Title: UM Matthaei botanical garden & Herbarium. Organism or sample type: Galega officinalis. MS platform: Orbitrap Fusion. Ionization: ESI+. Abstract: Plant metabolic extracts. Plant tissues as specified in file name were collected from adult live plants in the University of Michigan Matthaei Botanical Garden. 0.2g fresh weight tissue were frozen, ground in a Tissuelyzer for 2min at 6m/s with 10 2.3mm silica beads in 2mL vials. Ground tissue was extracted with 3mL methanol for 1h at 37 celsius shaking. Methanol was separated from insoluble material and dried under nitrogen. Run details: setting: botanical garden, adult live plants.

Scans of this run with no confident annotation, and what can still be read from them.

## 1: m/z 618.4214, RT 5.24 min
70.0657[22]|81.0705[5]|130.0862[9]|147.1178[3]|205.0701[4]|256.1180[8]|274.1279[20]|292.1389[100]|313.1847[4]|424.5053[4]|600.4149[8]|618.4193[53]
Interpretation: Small ions: 130.0862 C6H12NO2+, 81.0705 C6H9+, 70.0657 C4H8N+. Commonly read as 70.0657 (proline immonium), though other structures fit.

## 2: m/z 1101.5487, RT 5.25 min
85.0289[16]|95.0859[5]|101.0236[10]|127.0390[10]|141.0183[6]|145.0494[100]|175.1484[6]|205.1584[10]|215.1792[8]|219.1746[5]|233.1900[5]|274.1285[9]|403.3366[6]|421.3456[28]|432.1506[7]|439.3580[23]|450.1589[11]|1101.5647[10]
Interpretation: Best ion formula, uncertain: C54H85O23+.
Peak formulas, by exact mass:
  85.0289 C4H5O2+
  95.0859 C7H11+
  101.0236 C4H5O3+
  127.0390 C6H7O3+
  141.0183 C6H5O4+
  145.0494 C6H9O4+
  175.1484 C13H19+
  205.1584 C14H21O+
  215.1792 C16H23+
  219.1746 C15H23O+
  233.1900 C16H25O+
  403.3366 C30H43+
  421.3456 C30H45O+
  439.3580 C30H47O2+

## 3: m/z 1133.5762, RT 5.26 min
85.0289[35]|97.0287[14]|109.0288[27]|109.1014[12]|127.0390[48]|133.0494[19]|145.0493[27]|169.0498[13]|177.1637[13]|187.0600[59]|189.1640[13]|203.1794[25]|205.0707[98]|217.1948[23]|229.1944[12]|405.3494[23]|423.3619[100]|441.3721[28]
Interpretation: Best ion formula, uncertain: C53H90NaO24+. Another ion of the same compound would help confirm this.
Peak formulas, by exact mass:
  85.0289 C4H5O2+
  97.0287 C5H5O2+
  109.0288 C6H5O2+
  109.1014 C8H13+
  127.0390 C6H7O3+
  133.0494 C5H9O4+
  145.0493 C6H9O4+
  169.0498 C8H9O4+
  177.1637 C13H21+
  187.0600 C8H11O5+
  189.1640 C14H21+
  203.1794 C15H23+
  205.0707 C8H13O6+
  217.1948 C16H25+
  229.1944 C17H25+

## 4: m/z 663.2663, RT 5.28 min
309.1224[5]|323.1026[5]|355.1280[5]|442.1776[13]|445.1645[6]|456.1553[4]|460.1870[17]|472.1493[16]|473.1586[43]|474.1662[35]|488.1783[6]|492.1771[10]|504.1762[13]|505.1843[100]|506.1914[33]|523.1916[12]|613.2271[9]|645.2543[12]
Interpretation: Best ion formula, uncertain: C34H39N4O10+.
Peak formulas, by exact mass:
  323.1026 C18H15N2O4+
  355.1280 C19H19N2O5+
  442.1776 C26H24N3O4+
  445.1645 C27H25O6+
  456.1553 C26H22N3O5+
  460.1870 C26H26N3O5+
  472.1493 C26H22N3O6+
  474.1662 C26H24N3O6+
  492.1771 C26H26N3O7+
  504.1762 C27H26N3O7+
  505.1843 C24H29N2O10+
  506.1914 C27H28N3O7+
  645.2543 C34H37N4O9+ (loss of H2O)

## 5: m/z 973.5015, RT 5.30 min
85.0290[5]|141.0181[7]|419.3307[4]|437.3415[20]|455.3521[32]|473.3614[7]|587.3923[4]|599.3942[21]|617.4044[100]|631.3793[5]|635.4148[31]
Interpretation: Tentatively CC1(C)CCC2(C(=O)OC3OC(CO)C(O)C(O)C3O)CCC3(C)C(=CCC4C5(C)CCC(OC6OC(C(=O)O)C(O)C(O)C6OC6OC(CO)C(O)C(O)C6O)C(C)(CO)C5CCC43C)C2C1 or a related isomer (C48H76O20, [M+H]+). Class: Prenol lipids.
Ranked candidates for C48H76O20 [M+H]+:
  CC1(C)CCC2(C(=O)OC3OC(CO)C(O)C(O)C3O)CCC3(C)C(=CCC4C5(C)CCC(OC6OC(C(=O)O)C(O)C(O)C6OC6OC(CO)C(O)C(O)C6O)C(C)(CO)C5CCC43C)C2C1: 0.22
  CC1(COC2OC(CO)C(O)C(O)C2O)CC(=O)C2(C)CCC3(C)C(=CCC4C5(C)CCC(OC6OC(C(=O)O)C(O)C(O)C6OC6OC(CO)C(O)C(O)C6O)C(C)(CO)C5CCC43C)C2C1: 0.05
  CC1(C)CCC2(C(=O)OC3OC(CO)C(O)C(O)C3O)CCC3(C)C(=CCC4C5(C)CCC(OC6OC(C(=O)O)C(O)C(OC7OC(CO)C(O)C(O)C7O)C6O)C(C)(CO)C5CCC43C)C2C1: 0.04
  CC1(C)CCC2(C(=O)OC3OC(CO)C(O)C(O)C3O)CCC3(C)C(=CCC4C5(C)CCC(OC6OC(CO)C(O)C(OC7OC(C(=O)O)C(O)C(O)C7O)C6O)C(C)(CO)C5CCC43C)C2C1: 0.03
  none of these: 0.66
Peak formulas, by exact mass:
  85.0290 C4H5O2+
  141.0181 C6H5O4+
  419.3307 C30H43O+
  437.3415 C30H45O2+
  455.3521 C30H47O3+
  473.3614 C30H49O4+
  599.3942 C36H55O7+
  617.4044 C36H57O8+
  635.4148 C36H59O9+

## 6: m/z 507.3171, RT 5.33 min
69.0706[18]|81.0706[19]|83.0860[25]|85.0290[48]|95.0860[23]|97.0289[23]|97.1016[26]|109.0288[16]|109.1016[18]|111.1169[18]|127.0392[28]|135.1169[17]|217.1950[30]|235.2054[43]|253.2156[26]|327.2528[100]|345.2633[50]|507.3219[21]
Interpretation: Best ion formula, uncertain: C25H47O10+.
Peak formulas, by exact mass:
  69.0706 C5H9+
  81.0706 C6H9+
  83.0860 C6H11+
  85.0290 C4H5O2+
  95.0860 C7H11+
  97.0289 C5H5O2+
  97.1016 C7H13+
  109.0288 C6H5O2+
  109.1016 C8H13+
  111.1169 C8H15+
  127.0392 C6H7O3+
  135.1169 C10H15+
  217.1950 C16H25+
  235.2054 C16H27O+
  253.2156 C16H29O2+
  327.2528 C19H35O4+
  345.2633 C19H37O5+
  507.3219 C25H47O10+ precursor

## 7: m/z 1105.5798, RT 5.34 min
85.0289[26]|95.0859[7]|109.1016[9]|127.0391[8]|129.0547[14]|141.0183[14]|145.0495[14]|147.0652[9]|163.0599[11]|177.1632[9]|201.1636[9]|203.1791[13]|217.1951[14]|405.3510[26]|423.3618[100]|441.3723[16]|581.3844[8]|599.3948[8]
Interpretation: Likely formula C54H88O23 ([M+H]+, ion C54H89O23+). Class: Prenol lipids.
Ranked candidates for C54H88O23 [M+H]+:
  Primulic acid, CC1OC(OC2C(OC3CCC4(C)C(CCC5(C)C4CC=C4C6CC(C)(C)CCC6(CO)C(O)CC45C)C3(C)C)OC(C(=O)O)C(OC3OC(COC4OC(CO)C(O)C(O)C4O)C(O)C(O)C3O)C2O)C(O)C(O)C1O: 0.26
  CC1OC(OC2C(OC3OC(CO)C(O)C(O)C3OC3OC(CO)C(O)C(O)C3O)OC(C(=O)OC3CCC4(C)C(CCC5(C)C4CC=C4C6CC(C)(C)CCC6(CO)C(O)CC45C)C3(C)C)C(O)C2O)C(O)C(O)C1O: 0.06
  none of these: 0.68
Peak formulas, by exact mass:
  85.0289 C4H5O2+
  95.0859 C7H11+
  109.1016 C8H13+
  127.0391 C6H7O3+
  129.0547 C6H9O3+
  141.0183 C6H5O4+
  145.0495 C6H9O4+
  147.0652 C6H11O4+
  163.0599 C6H11O5+
  177.1632 C13H21+
  201.1636 C15H21+
  203.1791 C15H23+
  217.1951 C16H25+
  405.3510 C30H45+
  423.3618 C30H47O+
  441.3723 C30H49O2+

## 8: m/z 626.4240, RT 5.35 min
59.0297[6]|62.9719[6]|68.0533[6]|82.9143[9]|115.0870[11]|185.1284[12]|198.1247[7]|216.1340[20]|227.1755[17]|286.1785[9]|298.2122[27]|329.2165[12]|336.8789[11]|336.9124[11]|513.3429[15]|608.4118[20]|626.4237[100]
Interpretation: Likely formula C30H55N7O7 ([M+H]+, ion C30H56N7O7+). Class: Carboxylic acids and derivatives. A better scan would help confirm this.
Peak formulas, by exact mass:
  115.0870 C5H11N2O+
  185.1284 C9H17N2O2+
  198.1247 C9H16N3O2+
  216.1340 C9H18N3O3+
  227.1755 C12H23N2O2+
  286.1785 C14H20N7+
  298.2122 C15H28N3O3+
  329.2165 C13H27N7O3+•
  608.4118 C30H54N7O6+ (loss of H2O)
  626.4237 C30H56N7O7+ precursor

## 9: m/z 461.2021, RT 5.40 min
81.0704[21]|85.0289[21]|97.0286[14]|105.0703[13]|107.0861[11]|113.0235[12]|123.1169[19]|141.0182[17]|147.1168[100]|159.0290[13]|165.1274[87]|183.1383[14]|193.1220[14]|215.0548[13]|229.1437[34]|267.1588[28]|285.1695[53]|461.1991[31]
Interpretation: Best ion formula, uncertain: C21H33O11+.
Peak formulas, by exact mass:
  81.0704 C6H9+
  85.0289 C4H5O2+
  97.0286 C5H5O2+
  105.0703 C8H9+
  107.0861 C8H11+
  113.0235 C5H5O3+
  123.1169 C9H15+
  141.0182 C6H5O4+
  147.1168 C11H15+
  159.0290 C6H7O5+
  165.1274 C11H17O+
  183.1383 C11H19O2+
  193.1220 C12H17O2+
  215.0548 C9H11O6+
  229.1437 C12H21O4+
  267.1588 C15H23O4+
  285.1695 C15H25O5+
  461.1991 C21H33O11+ precursor

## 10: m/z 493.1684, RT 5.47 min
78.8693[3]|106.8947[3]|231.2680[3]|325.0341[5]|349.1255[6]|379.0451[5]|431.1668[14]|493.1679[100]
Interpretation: Best ion formula, uncertain: C22H30NaO11+. A better scan would help confirm this.

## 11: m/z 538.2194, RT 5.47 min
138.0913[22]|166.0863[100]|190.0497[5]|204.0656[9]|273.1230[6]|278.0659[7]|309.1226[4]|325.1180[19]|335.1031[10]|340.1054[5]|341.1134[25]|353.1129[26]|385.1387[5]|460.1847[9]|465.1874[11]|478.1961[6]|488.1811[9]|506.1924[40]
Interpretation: Likely formula C28H31N3O8 ([M+H]+, ion C28H32N3O8+).
Peak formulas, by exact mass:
  138.0913 C8H12NO+
  166.0863 C9H12NO2+
  190.0497 C10H8NO3+
  204.0656 C11H10NO3+
  273.1230 C15H17N2O3+
  278.0659 C13H12NO6+
  325.1180 C18H17N2O4+
  335.1031 C19H15N2O4+
  341.1134 C18H17N2O5+
  353.1129 C19H17N2O5+
  385.1387 C20H21N2O6+
  478.1961 C26H28N3O6+ (loss of C2H4O2)
  488.1811 C27H26N3O6+ (loss of CH6O2)
  506.1924 C27H28N3O7+ (loss of CH4O)

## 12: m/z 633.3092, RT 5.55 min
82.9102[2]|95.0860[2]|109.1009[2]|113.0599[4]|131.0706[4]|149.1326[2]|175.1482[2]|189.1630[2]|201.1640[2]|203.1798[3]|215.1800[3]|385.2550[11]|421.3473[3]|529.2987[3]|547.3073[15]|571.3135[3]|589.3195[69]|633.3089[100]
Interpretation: Formula candidates: C34H49O9S+ (79% of fragment height). Losses from the precursor: CO2 to 589.3195. Small ions: 131.0706 C6H11O3+, 113.0599 C6H9O2+.

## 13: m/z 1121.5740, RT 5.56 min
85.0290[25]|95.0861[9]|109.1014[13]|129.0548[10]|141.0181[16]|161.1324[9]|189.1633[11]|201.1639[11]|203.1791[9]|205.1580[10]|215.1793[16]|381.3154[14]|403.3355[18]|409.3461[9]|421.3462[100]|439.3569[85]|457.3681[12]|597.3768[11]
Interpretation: Tentatively CC1OC(OC2C(OC3C(OC4CCC5(C)C(CCC6(C)C5CC=C5C7CC(C)(C)C(O)C(OC8OC(CO)C(O)C(O)C8O)C7(C)CCC56C)C4(C)CO)OC(C(=O)O)C(O)C3O)OC(CO)C(O)C2O)C(O)C(O)C1O or a related isomer (C54H88O24, [M+H]+).
Peak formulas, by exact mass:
  85.0290 C4H5O2+
  95.0861 C7H11+
  109.1014 C8H13+
  129.0548 C6H9O3+
  141.0181 C6H5O4+
  161.1324 C12H17+
  189.1633 C14H21+
  201.1639 C15H21+
  203.1791 C15H23+
  215.1793 C16H23+
  381.3154 C27H41O+
  403.3355 C30H43+
  409.3461 C29H45O+
  421.3462 C30H45O+
  439.3569 C30H47O2+
  457.3681 C30H49O3+

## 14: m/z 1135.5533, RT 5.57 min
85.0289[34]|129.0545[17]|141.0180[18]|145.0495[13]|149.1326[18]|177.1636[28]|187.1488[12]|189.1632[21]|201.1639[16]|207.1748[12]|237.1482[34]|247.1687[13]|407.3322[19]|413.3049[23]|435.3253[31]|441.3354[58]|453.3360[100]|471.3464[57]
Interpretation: Tentatively CC1OC(OC2C(O)C(CO)OC(OC3C(O)C(OC4C(O)CC5(C)C(CCC6(C)C5CC=C5C7CC(C)(C)CCC7(C(=O)OC7OC(CO)C(O)C(O)C7O)CCC56C)C4(C)CO)OC(C(=O)O)C3O)C2O)C(O)C(O)C1O or a related isomer (C54H86O25, [M+H]+).
Peak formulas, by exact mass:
  85.0289 C4H5O2+
  129.0545 C6H9O3+
  141.0180 C6H5O4+
  145.0495 C6H9O4+
  177.1636 C13H21+
  187.1488 C14H19+
  189.1632 C14H21+
  201.1639 C15H21+
  207.1748 C14H23O+
  237.1482 C14H21O3+
  247.1687 C16H23O2+
  407.3322 C29H43O+
  413.3049 C27H41O3+
  435.3253 C30H43O2+
  441.3354 C29H45O3+
  453.3360 C30H45O3+
  471.3464 C30H47O4+

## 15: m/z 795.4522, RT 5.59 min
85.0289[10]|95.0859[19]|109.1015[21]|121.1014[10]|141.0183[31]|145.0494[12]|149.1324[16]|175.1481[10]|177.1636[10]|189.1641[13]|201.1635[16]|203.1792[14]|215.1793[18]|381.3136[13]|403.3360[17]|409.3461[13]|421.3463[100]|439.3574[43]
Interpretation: Likely formula C42H66O14 ([M+H]+, ion C42H67O14+).
Ranked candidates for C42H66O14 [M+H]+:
  CC1(C)CC(=O)C2(C)CCC3(C)C(=CCC4C5(C)CCC(OC6OC(C(=O)O)C(O)C(O)C6OC6OC(CO)C(O)C(O)C6O)C(C)(CO)C5CCC43C)C2C1: 0.11
  none of these: 0.89
Peak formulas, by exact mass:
  85.0289 C4H5O2+
  95.0859 C7H11+
  109.1015 C8H13+
  121.1014 C9H13+
  141.0183 C6H5O4+
  145.0494 C6H9O4+
  175.1481 C13H19+
  177.1636 C13H21+
  189.1641 C14H21+
  201.1635 C15H21+
  203.1792 C15H23+
  215.1793 C16H23+
  403.3360 C30H43+
  409.3461 C29H45O+
  421.3463 C30H45O+
  439.3574 C30H47O2+

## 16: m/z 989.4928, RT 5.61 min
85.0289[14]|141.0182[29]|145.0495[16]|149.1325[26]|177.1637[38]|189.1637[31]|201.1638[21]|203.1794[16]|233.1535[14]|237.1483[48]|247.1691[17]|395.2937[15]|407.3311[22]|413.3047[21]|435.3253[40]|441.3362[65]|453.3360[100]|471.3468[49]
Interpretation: Tentatively CC1(C)CCC2(C(=O)OC3OC(CO)C(O)C(O)C3O)CCC3(C)C(=CCC4C5(C)CC(O)C(OC6OC(C(=O)O)C(O)C(O)C6OC6OC(CO)C(O)C(O)C6O)C(C)(CO)C5CCC43C)C2C1 or a related isomer (C48H76O21, [M+H]+).
Peak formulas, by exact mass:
  85.0289 C4H5O2+
  141.0182 C6H5O4+
  145.0495 C6H9O4+
  177.1637 C13H21+
  189.1637 C14H21+
  201.1638 C15H21+
  203.1794 C15H23+
  233.1535 C15H21O2+
  237.1483 C14H21O3+
  247.1691 C16H23O2+
  395.2937 C27H39O2+
  407.3311 C29H43O+
  413.3047 C27H41O3+
  435.3253 C30H43O2+
  441.3362 C29H45O3+
  453.3360 C30H45O3+
  471.3468 C30H47O4+

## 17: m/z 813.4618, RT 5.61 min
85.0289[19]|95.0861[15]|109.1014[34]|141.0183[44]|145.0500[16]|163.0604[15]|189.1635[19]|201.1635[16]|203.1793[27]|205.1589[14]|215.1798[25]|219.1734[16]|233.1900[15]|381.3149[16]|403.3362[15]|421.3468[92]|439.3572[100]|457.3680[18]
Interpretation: Tentatively Kudzusaponin SA1, CC1(C)CC2C3=CCC4C5(C)CCC(OC6OC(C(=O)O)C(O)C(O)C6OC6OC(CO)C(O)C(O)C6O)C(C)(CO)C5CCC4(C)C3(C)CCC2(C)C(O)C1O or a related isomer (C42H68O15, [M+H]+).
Ranked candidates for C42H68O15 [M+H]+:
  Kudzusaponin SA1, CC1(C)CC2C3=CCC4C5(C)CCC(OC6OC(C(=O)O)C(O)C(O)C6OC6OC(CO)C(O)C(O)C6O)C(C)(CO)C5CCC4(C)C3(C)CCC2(C)C(O)C1O: 0.16
  none of these: 0.84
Peak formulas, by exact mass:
  85.0289 C4H5O2+
  95.0861 C7H11+
  109.1014 C8H13+
  141.0183 C6H5O4+
  145.0500 C6H9O4+
  163.0604 C6H11O5+
  189.1635 C14H21+
  201.1635 C15H21+
  203.1793 C15H23+
  205.1589 C14H21O+
  215.1798 C16H23+
  233.1900 C16H25O+
  381.3149 C27H41O+
  403.3362 C30H43+
  421.3468 C30H45O+
  439.3572 C30H47O2+
  457.3680 C30H49O3+

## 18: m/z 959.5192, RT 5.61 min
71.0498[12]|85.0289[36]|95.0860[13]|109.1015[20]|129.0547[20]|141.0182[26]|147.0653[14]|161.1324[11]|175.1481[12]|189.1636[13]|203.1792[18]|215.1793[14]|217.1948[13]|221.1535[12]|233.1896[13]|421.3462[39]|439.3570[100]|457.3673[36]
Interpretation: Tentatively soyasaponin A3, CC1OC(OC2C(OC3C(OC4CCC5(C)C(CCC6(C)C5CC=C5C7CC(C)(C)C(O)C(O)C7(C)CCC56C)C4(C)CO)OC(C(=O)O)C(O)C3O)OC(CO)C(O)C2O)C(O)C(O)C1O or a related isomer (C48H78O19, [M+H]+).
Ranked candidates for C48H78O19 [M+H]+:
  CC1OC(OC2C(OC3C(OC4CCC5(C)C(CCC6(C)C5CC=C5C7CC(C)(CO)CC(O)C7(C)CCC56C)C4(C)CO)OC(C(=O)O)C(O)C3O)OC(CO)C(O)C2O)C(O)C(O)C1O: 0.20
  soyasaponin A3, CC1OC(OC2C(OC3C(OC4CCC5(C)C(CCC6(C)C5CC=C5C7CC(C)(C)C(O)C(O)C7(C)CCC56C)C4(C)CO)OC(C(=O)O)C(O)C3O)OC(CO)C(O)C2O)C(O)C(O)C1O: 0.10
  none of these: 0.70
Peak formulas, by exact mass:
  71.0498 C4H7O+
  85.0289 C4H5O2+
  95.0860 C7H11+
  109.1015 C8H13+
  129.0547 C6H9O3+
  141.0182 C6H5O4+
  147.0653 C6H11O4+
  161.1324 C12H17+
  175.1481 C13H19+
  189.1636 C14H21+
  203.1792 C15H23+
  215.1793 C16H23+
  217.1948 C16H25+
  221.1535 C14H21O2+
  233.1896 C16H25O+
  421.3462 C30H45O+
  439.3570 C30H47O2+
  457.3673 C30H49O3+

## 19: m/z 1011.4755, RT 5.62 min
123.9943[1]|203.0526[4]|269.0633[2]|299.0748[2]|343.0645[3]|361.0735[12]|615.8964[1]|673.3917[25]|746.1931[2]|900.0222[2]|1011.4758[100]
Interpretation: Tentatively CC1(C)CCC2(C(=O)OC3OC(CO)C(O)C(O)C3O)CCC3(C)C(=CCC4C5(C)CC(O)C(OC6OC(C(=O)O)C(O)C(O)C6OC6OC(CO)C(O)C(O)C6O)C(C)(CO)C5CCC43C)C2C1 or a related isomer (C48H76O21, [M+Na]+).
Ranked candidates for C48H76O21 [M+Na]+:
  CC1(COC2OC(CO)C(O)C(O)C2O)CC(=O)C2(C)CCC3(C)C(=CC(O)C4C5(C)CCC(OC6OC(C(=O)O)C(O)C(O)C6OC6OC(CO)C(O)C(O)C6O)C(C)(CO)C5CCC43C)C2C1 (in silico): 0.08
  CC1(C(=O)OC2OC(CO)C(O)C(O)C2O)CC(O)C2(C)CCC3(C)C(=CCC4C5(C)CCC(OC6OC(C(=O)O)C(O)C(O)C6OC6OC(CO)C(O)C(O)C6O)C(C)(CO)C5CCC43C)C2C1: 0.07
  CC1(C)CCC2(C=O)C(O)CC3(C)C(=CCC4C5(C)CC(O)C(C6OC(CO)C(O)C(O)C6OOC6OC(C(=O)O)C(O)C(O)C6OC6OC(CO)C(O)C(O)C6O)C(C)(CO)C5CCC43C)C2C1: 0.07
  CC1(C)CC2C3=CCC4C5(C)CCC(OC6OC(C(=O)O)C(O)C(O)C6OC6OC(CO)C(O)C(O)C6O)C(C)(C)C5CCC4(C)C3(C)CC(O)C2(C(=O)O)CC1OC1OC(CO)C(O)C(O)C1O: 0.07
  CC1(C)CCC2(C(=O)OC3OC(CO)C(O)C(O)C3O)CCC3(C)C(=CCC4C5(C)CC(O)C(OC6OC(C(=O)O)C(O)C(O)C6OC6OC(CO)C(O)C(O)C6O)C(C)(CO)C5CCC43C)C2C1: 0.05
  none of these: 0.66
Peak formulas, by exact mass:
  203.0526 C6H12NaO6+
  269.0633 C10H14NaO7+
  299.0748 C11H16NaO8+
  343.0645 C12H16NaO10+
  361.0735 C12H18NaO11+
  673.3917 C36H58NaO10+
  1011.4758 C48H76NaO21+ precursor

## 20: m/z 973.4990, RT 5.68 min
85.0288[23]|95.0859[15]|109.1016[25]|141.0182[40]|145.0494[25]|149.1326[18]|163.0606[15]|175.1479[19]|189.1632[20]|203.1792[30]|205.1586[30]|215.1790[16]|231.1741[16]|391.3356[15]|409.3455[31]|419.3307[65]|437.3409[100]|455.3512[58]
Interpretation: Tentatively CC1(COC2OC(CO)C(O)C(O)C2O)CC(=O)C2(C)CCC3(C)C(=CCC4C5(C)CCC(OC6OC(C(=O)O)C(O)C(O)C6OC6OC(CO)C(O)C(O)C6O)C(C)(CO)C5CCC43C)C2C1 or a related isomer (C48H76O20, [M+H]+).
Peak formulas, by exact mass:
  85.0288 C4H5O2+
  95.0859 C7H11+
  109.1016 C8H13+
  141.0182 C6H5O4+
  145.0494 C6H9O4+
  163.0606 C6H11O5+
  175.1479 C13H19+
  189.1632 C14H21+
  203.1792 C15H23+
  205.1586 C14H21O+
  215.1790 C16H23+
  231.1741 C16H23O+
  391.3356 C29H43+
  409.3455 C29H45O+
  419.3307 C30H43O+
  437.3409 C30H45O2+
  455.3512 C30H47O3+

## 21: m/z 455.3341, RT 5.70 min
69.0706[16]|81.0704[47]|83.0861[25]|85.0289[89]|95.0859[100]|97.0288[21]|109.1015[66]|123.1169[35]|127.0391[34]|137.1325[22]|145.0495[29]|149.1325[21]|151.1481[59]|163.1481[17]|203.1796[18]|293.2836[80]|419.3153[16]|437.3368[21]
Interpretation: Best ion formula, uncertain: C26H47O6+.
Peak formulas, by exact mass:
  69.0706 C5H9+
  81.0704 C6H9+
  83.0861 C6H11+
  85.0289 C4H5O2+
  95.0859 C7H11+
  97.0288 C5H5O2+
  109.1015 C8H13+
  123.1169 C9H15+
  127.0391 C6H7O3+
  137.1325 C10H17+
  145.0495 C6H9O4+
  151.1481 C11H19+
  163.1481 C12H19+
  203.1796 C15H23+
  293.2836 C20H37O+
  419.3153 C26H43O4+ (loss of 2 H2O)

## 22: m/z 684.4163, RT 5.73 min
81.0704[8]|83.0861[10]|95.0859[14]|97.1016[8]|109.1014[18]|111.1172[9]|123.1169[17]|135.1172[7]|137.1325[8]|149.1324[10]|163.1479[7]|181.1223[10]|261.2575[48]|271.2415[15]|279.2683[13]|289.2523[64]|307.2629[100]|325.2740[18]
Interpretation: Likely formula C32H58O14 ([M+NH4]+, ion C32H62NO14+).
Peak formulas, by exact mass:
  81.0704 C6H9+
  83.0861 C6H11+
  95.0859 C7H11+
  97.1016 C7H13+
  109.1014 C8H13+
  111.1172 C8H15+
  123.1169 C9H15+
  135.1172 C10H15+
  137.1325 C10H17+
  163.1479 C12H19+
  181.1223 C11H17O2+
  261.2575 C19H33+
  271.2415 C20H31+
  279.2683 C19H35O+
  289.2523 C20H33O+
  307.2629 C20H35O2+
  325.2740 C20H37O3+

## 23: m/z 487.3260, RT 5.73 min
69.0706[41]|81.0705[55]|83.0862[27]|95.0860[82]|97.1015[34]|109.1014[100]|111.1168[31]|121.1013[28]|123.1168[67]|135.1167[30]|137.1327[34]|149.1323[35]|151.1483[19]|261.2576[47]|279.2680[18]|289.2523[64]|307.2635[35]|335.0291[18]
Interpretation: Best ion formula, uncertain: C26H47O8+.
Peak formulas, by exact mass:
  69.0706 C5H9+
  81.0705 C6H9+
  83.0862 C6H11+
  95.0860 C7H11+
  97.1015 C7H13+
  109.1014 C8H13+
  111.1168 C8H15+
  121.1013 C9H13+
  123.1168 C9H15+
  135.1167 C10H15+
  137.1327 C10H17+
  151.1483 C11H19+
  261.2576 C19H33+
  279.2680 C19H35O+
  289.2523 C20H33O+
  307.2635 C20H35O2+

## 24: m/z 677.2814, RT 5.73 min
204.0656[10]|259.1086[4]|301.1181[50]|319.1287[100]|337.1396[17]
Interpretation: Formula candidates: C35H41N4O10+ (77% of fragment height).

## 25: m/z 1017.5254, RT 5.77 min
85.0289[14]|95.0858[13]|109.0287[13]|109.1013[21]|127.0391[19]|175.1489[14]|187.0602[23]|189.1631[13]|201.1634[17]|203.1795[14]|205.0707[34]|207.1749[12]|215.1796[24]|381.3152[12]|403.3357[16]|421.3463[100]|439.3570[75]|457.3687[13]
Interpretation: Likely formula C50H80O21 ([M+H]+, ion C50H81O21+).
Peak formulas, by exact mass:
  85.0289 C4H5O2+
  95.0858 C7H11+
  109.0287 C6H5O2+
  109.1013 C8H13+
  127.0391 C6H7O3+
  175.1489 C13H19+
  187.0602 C8H11O5+
  189.1631 C14H21+
  201.1634 C15H21+
  203.1795 C15H23+
  205.0707 C8H13O6+
  207.1749 C14H23O+
  215.1796 C16H23+
  381.3152 C27H41O+
  403.3357 C30H43+
  421.3463 C30H45O+
  439.3570 C30H47O2+
  457.3687 C30H49O3+
